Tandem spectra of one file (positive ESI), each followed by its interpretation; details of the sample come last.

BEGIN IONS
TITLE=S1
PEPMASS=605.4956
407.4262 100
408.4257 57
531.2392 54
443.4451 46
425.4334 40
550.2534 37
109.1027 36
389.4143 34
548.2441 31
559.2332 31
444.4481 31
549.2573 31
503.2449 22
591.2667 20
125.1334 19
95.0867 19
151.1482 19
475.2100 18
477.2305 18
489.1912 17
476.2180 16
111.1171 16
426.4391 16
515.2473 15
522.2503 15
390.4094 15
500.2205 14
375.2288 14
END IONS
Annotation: Likely formula C34H68O8 ([M+H]+, ion C34H69O8+). Some main peaks are unassigned, so the spectrum may be mixed. Eluted at 8.4 min.

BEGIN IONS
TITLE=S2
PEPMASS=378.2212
378.2216 100 C28H28N+ (precursor)
182.0959 48 C13H12N+ loss of C15H16
105.0707 11 C8H9+
183.1001 11
197.1229 5
196.1086 5
258.1292 4 C19H16N+ loss of C9H12
274.1594 3 C20H20N+ loss of C8H8
106.0745 2
168.0857 2
362.1877 2
165.0675 2
298.1730 2
167.0754 2
END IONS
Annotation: [M+H]+ of C28H27N; best candidate, uncertain: 4-(1-phenylethyl)-N-[4-(1-phenylethyl)phenyl]aniline, CC(c1ccccc1)c1ccc(Nc2ccc(C(C)c3ccccc3)cc2)cc1. Eluted at 8.5 min.
Structure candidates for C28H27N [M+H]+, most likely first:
- 0.66 4-(1-phenylethyl)-N-[4-(1-phenylethyl)phenyl]aniline, CC(c1ccccc1)c1ccc(Nc2ccc(C(C)c3ccccc3)cc2)cc1
- 0.34 something else

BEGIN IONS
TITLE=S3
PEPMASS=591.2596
591.2600 100 C32H40NaO9+ (precursor)
533.2542 32
531.2370 19
532.2422 13
487.2476 12
534.2575 10
461.2306 10
460.2267 7 C29H32O5+•
488.2523 5
505.2224 5
459.2155 4
474.2372 3
473.2317 3
492.2485 3
489.2548 3
506.2256 2
490.2351 2
447.2165 2
431.1873 2 C27H27O5+ loss of C5H13NaO4
485.2229 2
462.2396 2
535.2566 2
472.2226 2
475.2469 2
433.2354 2
503.2391 2
564.2390 2
491.2098 2
END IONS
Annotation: Tentative composition C32H40NaO9+. A better scan would help confirm this. Eluted at 8.5 min.

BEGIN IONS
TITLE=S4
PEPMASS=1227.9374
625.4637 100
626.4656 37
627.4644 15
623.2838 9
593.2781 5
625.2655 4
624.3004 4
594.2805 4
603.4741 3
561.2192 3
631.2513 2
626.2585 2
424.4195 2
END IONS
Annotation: Ion formula C68H132NaO16+; adduct and structure open. This ion alone may not settle the call. Some main peaks are unassigned, so the spectrum may be mixed. Eluted at 8.6 min.

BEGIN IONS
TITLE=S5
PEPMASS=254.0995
172.0958 100 C8H14NO3+ loss of C2H3NaO2
254.0980 45 C10H17NNaO5+ (precursor)
107.0843 18
103.0755 17 C5H11O2+ loss of C5H6NNaO3
194.0802 16 C10H12NO3+ loss of H5NaO2
159.1377 15
135.1158 13
111.0822 12
173.1510 12
117.0907 11 C6H13O2+ loss of C4H4NNaO3
145.1259 11
187.1692 10
201.1842 10
237.2177 10
97.0985 9
109.1016 8 C8H13+ loss of C2H4NNaO5
219.2109 8
139.1145 8
95.0887 7
215.1997 7
END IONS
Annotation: Likely formula C10H17NO5 ([M+Na]+, ion C10H17NNaO5+). A better scan would help confirm this. Eluted at 8.6 min.
Structure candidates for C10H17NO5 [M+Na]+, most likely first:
- 0.30 2-[acetyl(2-acetyloxyethyl)amino]ethyl acetate, CC(=O)OCCN(CCOC(C)=O)C(C)=O
- 0.03 (2-acetamido-3-acetyloxybutyl) acetate, CC(=O)NC(COC(C)=O)C(C)OC(C)=O
- 0.67 something else

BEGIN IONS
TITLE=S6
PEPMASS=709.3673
709.3687 100 C30H54N8NaO8S+ (precursor)
493.2764 28
457.1564 13
309.2412 11
494.2766 8
310.2427 5
217.1928 4
275.1230 4
243.0842 3
311.2512 3
163.1129 3
93.0680 3
495.2790 2
293.2461 2
185.0425 2
97.0643 2 C6H9O+
97.0296 2
273.1245 2
458.1636 2
508.3115 2
105.0725 2 C5H13S+
121.1013 2 C9H13+
706.5117 2
459.1684 2
133.1024 2
509.3215 2
127.0422 2
707.4225 2
END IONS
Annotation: Tentative composition C30H54N8NaO8S+. Eluted at 8.7 min.

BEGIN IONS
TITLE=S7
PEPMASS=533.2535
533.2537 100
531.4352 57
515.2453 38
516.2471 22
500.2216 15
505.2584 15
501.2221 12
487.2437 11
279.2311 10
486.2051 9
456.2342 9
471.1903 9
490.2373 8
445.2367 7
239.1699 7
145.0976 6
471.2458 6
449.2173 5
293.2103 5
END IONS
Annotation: Tentative composition C33H33N4O3+. A better scan would help confirm this. Eluted at 8.7 min.

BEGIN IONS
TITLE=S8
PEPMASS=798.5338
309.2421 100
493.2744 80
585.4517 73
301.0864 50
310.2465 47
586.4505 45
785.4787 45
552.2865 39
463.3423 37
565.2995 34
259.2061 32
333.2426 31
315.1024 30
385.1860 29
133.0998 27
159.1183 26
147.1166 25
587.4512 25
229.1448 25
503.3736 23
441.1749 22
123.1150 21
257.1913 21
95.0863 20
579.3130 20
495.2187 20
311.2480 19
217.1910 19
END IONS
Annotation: Small ions: 147.1166 C11H15+, 95.0863 C7H11+. Eluted at 8.7 min.

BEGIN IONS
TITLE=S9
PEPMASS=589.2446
589.2405 100 C35H33N4O5+ (precursor)
533.2543 93 C33H33N4O3+ loss of C2O2
483.2162 30
505.2207 21 C31H29N4O3+ loss of C4H4O2
460.2289 20 C32H30NO2+ loss of C3H3N3O3
513.2305 19 C33H29N4O2+ loss of C2H4O3
457.2434 17
564.2385 17 C33H32N4O5+•
488.2212 16 C33H30NO3+ loss of C2H3N3O2
485.2323 16
488.2555 16 C32H32N4O+•
575.4426 16
447.2047 16
545.2573 16 C34H33N4O3+ loss of CO2
484.2126 15 C30H30NO5+ loss of C5H3N3
486.2392 14
529.2197 13 C33H29N4O3+ loss of C2H4O2
459.2215 13 C32H29NO2+•
431.1875 13
477.2378 12 C31H31N3O2+•
461.2288 12
492.2632 12
433.2302 11 C30H29N2O+ loss of C5H4N2O4
532.2380 11 C34H32N2O4+•
587.2249 10
161.1217 10
487.2934 10
587.4592 9
END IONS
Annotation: Likely formula C35H32N4O5 ([M+H]+, ion C35H33N4O5+). Class: Tetrapyrroles and derivatives. A better scan would help confirm this. Eluted at 8.7 min.
Structure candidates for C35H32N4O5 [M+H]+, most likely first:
- 0.31 C=Cc1c(C)c2cc3nc(c4c5[nH]c(cc6nc(cc1[nH]2)C(C)=C6CC)c(C)c5C(=O)C4C(=O)OC)C(C=CC(=O)O)=C3C
- 0.69 something else

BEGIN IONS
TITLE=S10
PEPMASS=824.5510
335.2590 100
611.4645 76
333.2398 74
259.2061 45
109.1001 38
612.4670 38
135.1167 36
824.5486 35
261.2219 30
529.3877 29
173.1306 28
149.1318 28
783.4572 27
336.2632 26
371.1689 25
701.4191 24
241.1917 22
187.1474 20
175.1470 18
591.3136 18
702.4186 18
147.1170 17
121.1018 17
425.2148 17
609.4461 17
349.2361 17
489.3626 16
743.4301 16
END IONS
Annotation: Small ions: 149.1318 C11H17+, 147.1170 C11H15+, 135.1167 C10H15+, 121.1018 C9H13+. Eluted at 8.9 min.

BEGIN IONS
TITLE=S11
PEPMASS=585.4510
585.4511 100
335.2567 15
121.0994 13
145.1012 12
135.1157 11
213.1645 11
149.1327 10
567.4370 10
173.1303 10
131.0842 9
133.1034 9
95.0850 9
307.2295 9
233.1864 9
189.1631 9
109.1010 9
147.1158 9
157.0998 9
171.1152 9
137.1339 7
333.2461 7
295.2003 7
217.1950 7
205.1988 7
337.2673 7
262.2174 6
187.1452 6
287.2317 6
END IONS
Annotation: Tentative composition C37H61O5+. Eluted at 8.9 min.

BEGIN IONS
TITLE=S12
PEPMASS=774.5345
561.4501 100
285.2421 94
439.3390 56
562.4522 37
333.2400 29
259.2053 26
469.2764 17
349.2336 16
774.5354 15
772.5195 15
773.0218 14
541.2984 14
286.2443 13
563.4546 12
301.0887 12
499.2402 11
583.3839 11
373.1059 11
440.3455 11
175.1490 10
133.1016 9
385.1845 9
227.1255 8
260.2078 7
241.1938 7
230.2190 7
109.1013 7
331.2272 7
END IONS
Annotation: Small ions: 133.1016 C10H13+, 109.1013 C8H13+. Eluted at 9.0 min.

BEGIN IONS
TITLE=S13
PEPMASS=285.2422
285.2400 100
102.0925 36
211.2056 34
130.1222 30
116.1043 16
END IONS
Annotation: Tentative composition C17H33O3+. Eluted at 9.1 min.

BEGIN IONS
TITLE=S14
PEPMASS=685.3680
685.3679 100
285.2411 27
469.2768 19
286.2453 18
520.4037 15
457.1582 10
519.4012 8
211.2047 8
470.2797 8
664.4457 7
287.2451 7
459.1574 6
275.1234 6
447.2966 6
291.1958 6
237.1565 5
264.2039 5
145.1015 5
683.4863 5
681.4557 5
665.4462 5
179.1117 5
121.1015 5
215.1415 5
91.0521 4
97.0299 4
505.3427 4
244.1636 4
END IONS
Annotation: Small ions: 145.1015 C11H13+, 121.1015 C9H13+. Eluted at 9.1 min.

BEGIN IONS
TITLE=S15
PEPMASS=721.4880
285.2425 100 C17H33O3+
721.4869 93 C41H69O10+ (precursor)
561.4507 52 C35H61O5+ loss of C6H8O5
559.4368 51 C35H59O5+ loss of C6H10O5
275.2004 30 C18H27O2+
560.4359 24
286.2424 19
159.1158 18 C12H15+
439.3387 18 C26H47O5+
562.4523 17
493.2787 17 C27H41O8+
349.2350 17 C21H33O4+
145.1019 14 C11H13+
147.1172 13 C11H15+
135.1152 13
247.2090 13
259.2061 13 C18H27O+
173.1323 13 C13H17+
703.4775 12 C41H67O9+ loss of H2O
95.0867 11
121.0998 10
257.1931 10
333.2426 10 C21H33O3+
479.3719 10 C29H51O5+
247.1320 9 C15H19O3+
276.2062 9
175.1097 9
171.1159 9 C13H15+
END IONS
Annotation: Tentative composition C41H69O10+. Eluted at 9.1 min.

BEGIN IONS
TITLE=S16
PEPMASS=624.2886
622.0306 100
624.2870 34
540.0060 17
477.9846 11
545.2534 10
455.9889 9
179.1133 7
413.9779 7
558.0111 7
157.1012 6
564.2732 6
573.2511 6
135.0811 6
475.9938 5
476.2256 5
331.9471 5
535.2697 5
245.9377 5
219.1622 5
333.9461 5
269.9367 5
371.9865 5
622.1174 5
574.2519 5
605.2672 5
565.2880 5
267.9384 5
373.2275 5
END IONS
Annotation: Small ions: 157.1012 C12H13+, 135.0811 C9H11O+. Eluted at 9.2 min.

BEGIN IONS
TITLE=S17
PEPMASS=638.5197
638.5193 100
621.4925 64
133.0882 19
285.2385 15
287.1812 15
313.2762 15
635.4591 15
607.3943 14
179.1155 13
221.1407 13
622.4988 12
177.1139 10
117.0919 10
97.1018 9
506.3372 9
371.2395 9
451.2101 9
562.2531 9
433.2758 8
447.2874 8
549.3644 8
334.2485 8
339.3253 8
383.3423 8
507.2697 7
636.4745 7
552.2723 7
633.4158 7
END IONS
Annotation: Ion formula C34H72NO9+; adduct and structure open. A better scan would help confirm this. Eluted at 9.2 min.

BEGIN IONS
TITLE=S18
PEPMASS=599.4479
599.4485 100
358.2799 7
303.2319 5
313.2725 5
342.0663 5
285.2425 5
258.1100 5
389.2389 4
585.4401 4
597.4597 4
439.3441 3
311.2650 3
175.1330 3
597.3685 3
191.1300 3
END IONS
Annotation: Tentative composition C32H64NaO8+. This ion alone may not settle the call. Eluted at 9.3 min.

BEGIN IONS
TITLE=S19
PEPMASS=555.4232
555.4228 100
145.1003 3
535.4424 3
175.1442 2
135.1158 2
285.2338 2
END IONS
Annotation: Tentative composition C30H60NaO7+. This ion alone may not settle the call. Eluted at 9.3 min.

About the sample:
Organism: Cyanobacteria
Instrument: maXis
Study design: A library of fractions from cyanobacterial collections was profiled by LC-MS/MS for natural product discovery on plates 32, 33 and 34. Runs are fractions of different collections plus solvent blanks; no experimental groups are compared.
Study: Cyanobacteria Plate 32 33 34
Accession: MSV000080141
